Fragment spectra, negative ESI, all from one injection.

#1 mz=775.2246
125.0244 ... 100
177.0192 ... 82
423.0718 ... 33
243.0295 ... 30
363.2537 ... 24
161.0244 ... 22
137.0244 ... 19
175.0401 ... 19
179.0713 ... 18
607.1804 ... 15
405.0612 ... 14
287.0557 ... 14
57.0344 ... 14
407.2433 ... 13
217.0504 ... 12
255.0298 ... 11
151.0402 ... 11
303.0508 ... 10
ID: Assigned ions: 177.0192 C9H5O4-, 125.0244 C6H5O3-. Best ion formula, uncertain: C40H39O16-. Energy setting: 27.5.

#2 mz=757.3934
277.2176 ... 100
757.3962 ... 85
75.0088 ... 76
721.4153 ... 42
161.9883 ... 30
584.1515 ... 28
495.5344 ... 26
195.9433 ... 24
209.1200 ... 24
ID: Precursor loses HCl to 721.4153. By mass alone: 75.0088 C2H3O3-. Energy setting: 27.5.

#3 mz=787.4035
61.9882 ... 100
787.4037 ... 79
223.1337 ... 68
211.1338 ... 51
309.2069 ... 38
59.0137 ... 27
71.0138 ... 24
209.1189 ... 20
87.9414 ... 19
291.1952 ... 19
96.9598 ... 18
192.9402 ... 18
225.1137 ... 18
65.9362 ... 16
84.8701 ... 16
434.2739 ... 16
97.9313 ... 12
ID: By mass alone: 71.0138 C3H3O2-, 59.0137 C2H3O2-. Energy setting: 27.5.

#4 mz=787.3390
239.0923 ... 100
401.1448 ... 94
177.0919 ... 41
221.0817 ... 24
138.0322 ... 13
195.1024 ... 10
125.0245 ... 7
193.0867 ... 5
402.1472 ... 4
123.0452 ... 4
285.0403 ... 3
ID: Main product ions: 401.1448 C18H25O10-, 239.0923 C12H15O5-, 177.0919 C11H13O2-. Best ion formula, uncertain: C37H55O18-. Energy setting: 27.5.

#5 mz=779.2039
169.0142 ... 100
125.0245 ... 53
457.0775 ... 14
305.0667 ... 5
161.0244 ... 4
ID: Assigned ions: 457.0775 C22H17O11-, 169.0142 C7H5O5-, 125.0245 C6H5O3-. Best ion formula, uncertain: C35H39O20-. Energy setting: 27.5.

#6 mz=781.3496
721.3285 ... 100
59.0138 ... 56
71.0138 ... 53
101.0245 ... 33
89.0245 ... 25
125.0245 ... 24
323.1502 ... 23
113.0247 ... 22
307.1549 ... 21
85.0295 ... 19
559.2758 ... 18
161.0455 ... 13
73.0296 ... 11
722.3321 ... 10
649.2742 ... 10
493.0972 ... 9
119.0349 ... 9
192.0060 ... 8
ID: Assigned ions: 721.3285 C33H53O17-, 101.0245 C4H5O3-, 71.0138 C3H3O2-, 59.0138 C2H3O2-. Best ion formula, uncertain: C35H57O19-. Energy setting: 27.5.

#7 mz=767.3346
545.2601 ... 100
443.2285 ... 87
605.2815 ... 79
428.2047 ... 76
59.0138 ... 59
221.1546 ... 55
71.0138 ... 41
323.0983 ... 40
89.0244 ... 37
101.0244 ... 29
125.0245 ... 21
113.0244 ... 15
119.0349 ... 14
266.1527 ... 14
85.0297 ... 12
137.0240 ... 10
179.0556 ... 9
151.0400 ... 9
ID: Peaks explained: 605.2815 C28H45O14-, 545.2601 C26H41O12-, 443.2285 C22H35O9-, 221.1546 C14H21O2-, 71.0138 C3H3O2-, 59.0138 C2H3O2-. Best ion formula, uncertain: C34H55O19-. Energy setting: 27.5.

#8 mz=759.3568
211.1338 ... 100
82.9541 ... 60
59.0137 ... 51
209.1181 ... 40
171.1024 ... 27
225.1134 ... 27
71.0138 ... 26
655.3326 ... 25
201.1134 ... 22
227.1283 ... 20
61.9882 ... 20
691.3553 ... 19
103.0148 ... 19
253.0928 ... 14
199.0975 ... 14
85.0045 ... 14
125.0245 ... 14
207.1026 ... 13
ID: By mass alone: 171.1024 C9H15O3-, 71.0138 C3H3O2-, 59.0137 C2H3O2-. Energy setting: 27.5.

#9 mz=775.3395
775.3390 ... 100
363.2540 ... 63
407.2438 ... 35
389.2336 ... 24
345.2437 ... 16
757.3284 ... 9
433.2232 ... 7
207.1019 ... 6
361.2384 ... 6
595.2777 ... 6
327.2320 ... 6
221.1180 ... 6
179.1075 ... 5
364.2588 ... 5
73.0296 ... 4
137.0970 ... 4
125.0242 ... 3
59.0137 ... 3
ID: Fragment formulas: 407.2438 C23H35O6-, 389.2336 C23H33O5-, 363.2540 C22H35O4-. Best ion formula, uncertain: C36H55O18-. Energy setting: 27.5.

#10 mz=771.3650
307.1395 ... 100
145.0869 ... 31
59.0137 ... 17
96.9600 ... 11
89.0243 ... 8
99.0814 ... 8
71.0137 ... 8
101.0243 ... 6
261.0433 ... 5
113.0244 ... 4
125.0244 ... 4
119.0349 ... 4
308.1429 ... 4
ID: By mass alone: 145.0869 C7H13O3-, 89.0243 C3H5O3-, 59.0137 C2H3O2-. Energy setting: 27.5.

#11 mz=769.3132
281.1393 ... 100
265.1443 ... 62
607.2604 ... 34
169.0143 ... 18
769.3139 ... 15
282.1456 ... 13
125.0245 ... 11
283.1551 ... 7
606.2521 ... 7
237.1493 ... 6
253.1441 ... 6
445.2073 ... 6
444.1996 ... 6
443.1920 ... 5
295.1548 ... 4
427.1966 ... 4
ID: Precursor loses C6H10O5 to 607.2604. By mass alone: 125.0245 C6H5O3-. Energy setting: 27.5.

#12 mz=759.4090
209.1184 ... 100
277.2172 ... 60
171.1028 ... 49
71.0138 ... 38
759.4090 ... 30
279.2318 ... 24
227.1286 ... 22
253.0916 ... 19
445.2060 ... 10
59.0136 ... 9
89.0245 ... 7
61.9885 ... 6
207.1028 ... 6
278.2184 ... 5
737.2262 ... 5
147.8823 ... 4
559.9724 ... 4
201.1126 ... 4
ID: By mass alone: 171.1028 C9H15O3-, 71.0138 C3H3O2-, 59.0136 C2H3O2-. Energy setting: 27.5.

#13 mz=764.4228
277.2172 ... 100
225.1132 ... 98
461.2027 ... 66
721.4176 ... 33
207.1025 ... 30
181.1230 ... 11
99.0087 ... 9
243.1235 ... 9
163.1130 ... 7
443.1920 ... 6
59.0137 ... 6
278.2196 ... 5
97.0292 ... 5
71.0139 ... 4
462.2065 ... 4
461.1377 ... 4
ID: Precursor loses HNCO to 721.4176. By mass alone: 163.1130 C11H15O-, 99.0087 C4H3O3-, 59.0137 C2H3O2-. Energy setting: 27.5.

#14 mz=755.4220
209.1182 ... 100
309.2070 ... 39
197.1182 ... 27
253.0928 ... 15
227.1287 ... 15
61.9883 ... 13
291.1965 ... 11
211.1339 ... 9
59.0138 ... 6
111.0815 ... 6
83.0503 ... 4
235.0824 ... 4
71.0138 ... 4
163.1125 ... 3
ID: Formula candidates: C39H63O14- (89% of fragment height). Assuming C39H63O14-: main product ions: 309.2070 C18H29O4-, 209.1182 C12H17O3-, 197.1182 C11H17O3-. Energy setting: 27.5.

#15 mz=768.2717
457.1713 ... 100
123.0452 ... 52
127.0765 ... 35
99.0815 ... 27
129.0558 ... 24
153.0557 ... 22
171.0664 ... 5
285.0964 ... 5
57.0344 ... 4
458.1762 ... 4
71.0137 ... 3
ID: By mass alone: 127.0765 C7H11O2-, 123.0452 C7H7O2-, 99.0815 C6H11O-. Energy setting: 27.5.

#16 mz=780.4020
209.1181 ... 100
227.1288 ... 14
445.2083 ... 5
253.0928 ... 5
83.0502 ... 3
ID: Main product ions: 445.2083 C21H33O10-, 227.1288 C12H19O4-, 209.1181 C12H17O3-. Best ion formula, uncertain: C36H62NO17-. Energy setting: 27.5.

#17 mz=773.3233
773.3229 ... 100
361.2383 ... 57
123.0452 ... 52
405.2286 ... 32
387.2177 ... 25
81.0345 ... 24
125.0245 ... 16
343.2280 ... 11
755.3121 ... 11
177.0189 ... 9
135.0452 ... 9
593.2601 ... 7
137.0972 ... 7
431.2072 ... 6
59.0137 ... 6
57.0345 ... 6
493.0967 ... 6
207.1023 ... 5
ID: Fragment formulas: 405.2286 C23H33O6-, 387.2177 C23H31O5-, 361.2383 C22H33O4-, 123.0452 C7H7O2-. C36H53O18-; most likely C36H54O18 as [M-H]-. No structure assigned. Energy setting: 27.5.

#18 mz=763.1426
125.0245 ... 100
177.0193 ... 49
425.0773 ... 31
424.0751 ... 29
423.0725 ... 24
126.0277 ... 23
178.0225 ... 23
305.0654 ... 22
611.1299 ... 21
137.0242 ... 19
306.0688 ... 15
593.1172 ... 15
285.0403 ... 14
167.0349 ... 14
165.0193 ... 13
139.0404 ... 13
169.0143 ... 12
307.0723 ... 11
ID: By mass alone: 139.0404 C7H7O3-, 125.0245 C6H5O3-. Energy setting: 27.5.

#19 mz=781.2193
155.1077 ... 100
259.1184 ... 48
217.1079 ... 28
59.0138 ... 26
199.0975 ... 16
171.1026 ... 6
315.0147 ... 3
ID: By mass alone: 171.1026 C9H15O3-, 155.1077 C9H15O2-, 59.0138 C2H3O2-. Energy setting: 27.5.

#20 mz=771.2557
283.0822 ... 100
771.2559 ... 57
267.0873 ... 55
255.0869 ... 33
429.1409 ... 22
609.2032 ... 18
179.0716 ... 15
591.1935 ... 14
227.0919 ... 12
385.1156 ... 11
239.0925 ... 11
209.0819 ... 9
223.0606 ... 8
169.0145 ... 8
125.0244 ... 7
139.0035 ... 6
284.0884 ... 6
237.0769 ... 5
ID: Precursor loses C6H10O5 to 609.2032, C6H12O6 to 591.1935. By mass alone: 125.0244 C6H5O3-. Energy setting: 27.5.

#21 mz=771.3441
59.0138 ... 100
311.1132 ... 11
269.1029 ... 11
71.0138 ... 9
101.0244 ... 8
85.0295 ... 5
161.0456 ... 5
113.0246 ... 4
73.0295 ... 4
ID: Assigned ions: 311.1132 C15H19O7-, 269.1029 C13H17O6-, 59.0138 C2H3O2-. Best ion formula, uncertain: C37H55O17-. Energy setting: 27.5.

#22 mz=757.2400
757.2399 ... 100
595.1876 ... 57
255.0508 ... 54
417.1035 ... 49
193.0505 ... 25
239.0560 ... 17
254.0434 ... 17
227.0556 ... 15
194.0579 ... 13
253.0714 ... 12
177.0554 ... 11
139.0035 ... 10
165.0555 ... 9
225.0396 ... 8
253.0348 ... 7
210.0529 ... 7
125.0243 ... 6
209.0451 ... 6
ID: Formula candidates: C30H45O22- (96% of fragment height). If right, neutral C30H46O22, [M-H]-. Assuming C30H45O22-: fragments: 595.1876 C24H35O17-, 417.1035 C17H21O12-, 255.0508 C11H11O7-, 193.0505 C10H9O4-. Precursor loses C6H10O5 to 595.1876. Energy setting: 27.5.

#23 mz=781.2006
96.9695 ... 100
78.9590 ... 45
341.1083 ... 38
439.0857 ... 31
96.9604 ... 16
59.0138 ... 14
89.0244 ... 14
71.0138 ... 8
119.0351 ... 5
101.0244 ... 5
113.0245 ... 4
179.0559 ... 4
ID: By mass alone: 89.0244 C3H5O3-, 71.0138 C3H3O2-, 59.0138 C2H3O2-. Energy setting: 27.5.

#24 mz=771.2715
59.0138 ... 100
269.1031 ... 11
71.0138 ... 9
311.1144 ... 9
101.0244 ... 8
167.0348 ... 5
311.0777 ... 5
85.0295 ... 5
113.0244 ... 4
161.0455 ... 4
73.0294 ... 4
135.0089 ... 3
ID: Assigned ions: 311.1144 C15H19O7-, 269.1031 C13H17O6-, 71.0138 C3H3O2-, 59.0138 C2H3O2-. C35H47O19-; most likely C34H46O17 as [M+HCOO]-. No structure assigned. Energy setting: 27.5.

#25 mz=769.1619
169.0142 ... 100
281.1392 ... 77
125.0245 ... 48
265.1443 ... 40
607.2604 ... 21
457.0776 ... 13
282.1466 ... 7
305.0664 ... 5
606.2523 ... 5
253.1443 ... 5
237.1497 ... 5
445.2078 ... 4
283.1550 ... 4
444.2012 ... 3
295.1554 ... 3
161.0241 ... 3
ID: Peaks explained: 281.1392 C15H21O5-, 169.0142 C7H5O5-. C36H33O19-; most likely C36H34O19 as [M-H]-. No structure assigned. Energy setting: 27.5.

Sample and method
Source given for the study: Ardisia japonica
Mass spectrometer: Q Exactive
Data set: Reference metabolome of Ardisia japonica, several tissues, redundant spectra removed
